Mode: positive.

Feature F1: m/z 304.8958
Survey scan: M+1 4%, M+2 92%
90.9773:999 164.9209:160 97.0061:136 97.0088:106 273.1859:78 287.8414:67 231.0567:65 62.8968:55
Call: Likely inorganic or metal-containing ion. This scan alone may not settle the call. (p = 0.78). RT = 33.2 min Collision energy 27.5.

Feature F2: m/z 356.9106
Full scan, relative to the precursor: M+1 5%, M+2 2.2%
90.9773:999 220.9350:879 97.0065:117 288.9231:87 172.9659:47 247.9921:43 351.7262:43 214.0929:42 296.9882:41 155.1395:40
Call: Likely inorganic or metal-containing ion. This scan alone may not settle the call. (p = 0.78). RT = 33.2 min Collision energy 27.5.

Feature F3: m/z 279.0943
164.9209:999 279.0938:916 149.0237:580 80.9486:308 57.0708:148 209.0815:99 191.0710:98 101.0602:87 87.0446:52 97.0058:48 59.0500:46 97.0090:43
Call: Best ion formula, uncertain: C18H16OP+. Some main peaks are unassigned, so the spectrum may be mixed. The spectrum may be mixed. RT = 33.2 min Collision energy 27.5.

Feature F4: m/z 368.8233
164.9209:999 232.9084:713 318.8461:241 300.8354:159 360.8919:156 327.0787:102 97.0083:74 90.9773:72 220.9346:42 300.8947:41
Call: Likely inorganic or metal-containing ion. (p = 0.80) The spectrum may be mixed. RT = 33.2 min Collision energy 27.5.

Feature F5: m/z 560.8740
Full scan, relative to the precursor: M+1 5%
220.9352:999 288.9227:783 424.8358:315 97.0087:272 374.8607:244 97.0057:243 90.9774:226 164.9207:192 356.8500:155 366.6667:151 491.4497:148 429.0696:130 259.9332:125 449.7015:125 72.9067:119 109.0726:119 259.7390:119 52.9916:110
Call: Likely inorganic or metal-containing ion. This scan alone may not settle the call. (p = 0.78). RT = 33.2 min Collision energy 27.5.

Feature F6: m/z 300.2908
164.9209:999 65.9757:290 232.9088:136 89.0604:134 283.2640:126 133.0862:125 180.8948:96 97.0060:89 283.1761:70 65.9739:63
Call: Best ion formula, uncertain: C18H38NO2+. Some main peaks are unassigned, so the spectrum may be mixed. The spectrum may be mixed. RT = 33.2 min Collision energy 27.5.

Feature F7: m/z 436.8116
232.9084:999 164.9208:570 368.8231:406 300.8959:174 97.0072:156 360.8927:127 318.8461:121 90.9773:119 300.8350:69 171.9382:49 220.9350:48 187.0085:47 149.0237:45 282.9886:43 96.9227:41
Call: Likely inorganic or metal-containing ion. (p = 0.80) The spectrum may be mixed. RT = 33.2 min Collision energy 27.5.

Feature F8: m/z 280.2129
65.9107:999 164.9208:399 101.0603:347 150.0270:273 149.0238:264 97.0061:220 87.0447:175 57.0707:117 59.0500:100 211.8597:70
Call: No confident match or formula. The spectrum may be mixed. RT = 33.2 min Collision energy 27.5.

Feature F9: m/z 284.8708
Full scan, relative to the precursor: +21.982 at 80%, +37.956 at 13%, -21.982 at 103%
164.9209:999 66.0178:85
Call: Likely inorganic or metal-containing ion. (p = 0.80). RT = 33.2 min Collision energy 27.5.

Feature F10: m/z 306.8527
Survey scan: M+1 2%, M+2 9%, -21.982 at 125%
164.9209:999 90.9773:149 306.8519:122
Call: Likely inorganic or metal-containing ion. (p = 0.80). RT = 33.2 min Collision energy 27.5.

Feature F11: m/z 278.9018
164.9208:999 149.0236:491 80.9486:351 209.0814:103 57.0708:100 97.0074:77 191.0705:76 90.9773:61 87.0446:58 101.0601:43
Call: No annotation. The spectrum may be mixed. RT = 33.3 min Collision energy 27.5.

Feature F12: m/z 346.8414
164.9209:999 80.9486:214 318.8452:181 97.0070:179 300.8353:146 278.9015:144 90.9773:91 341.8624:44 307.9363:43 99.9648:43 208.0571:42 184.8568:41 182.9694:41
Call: Likely inorganic or metal-containing ion. (p = 0.80) The spectrum may be mixed. RT = 33.3 min Collision energy 27.5.

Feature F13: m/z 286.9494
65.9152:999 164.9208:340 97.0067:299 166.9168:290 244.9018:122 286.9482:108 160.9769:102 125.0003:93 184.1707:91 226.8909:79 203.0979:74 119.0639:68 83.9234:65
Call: Likely inorganic or metal-containing ion. (p = 0.65) The spectrum may be mixed. RT = 33.3 min Collision energy 27.5.

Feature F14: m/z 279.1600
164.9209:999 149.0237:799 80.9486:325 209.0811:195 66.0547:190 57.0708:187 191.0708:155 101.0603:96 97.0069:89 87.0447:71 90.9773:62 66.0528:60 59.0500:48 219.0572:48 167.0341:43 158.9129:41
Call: Best ion formula, uncertain: C16H23O4+. The spectrum may be mixed. RT = 33.3 min Collision energy 27.5.

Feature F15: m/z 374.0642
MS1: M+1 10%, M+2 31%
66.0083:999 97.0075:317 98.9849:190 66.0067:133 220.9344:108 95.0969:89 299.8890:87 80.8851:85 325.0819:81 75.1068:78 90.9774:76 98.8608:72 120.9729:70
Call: Likely inorganic or metal-containing ion. This scan alone may not settle the call. (p = 0.78). RT = 33.3 min Collision energy 27.5.

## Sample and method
Sample origin: Homo sapiens
Mass spectrometer: Thermo Q Exactive Orbitrap
Study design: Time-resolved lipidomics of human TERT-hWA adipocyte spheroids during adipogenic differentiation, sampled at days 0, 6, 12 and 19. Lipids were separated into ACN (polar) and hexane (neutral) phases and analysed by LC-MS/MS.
Sample: time: day 6; treatment: adipogenic differentiation cocktail; material: Adipocyte spheroids; extract: hexane phase; strain: TERT-hWA; method: hexane phase; reversed phase C18; positive mode
Dataset: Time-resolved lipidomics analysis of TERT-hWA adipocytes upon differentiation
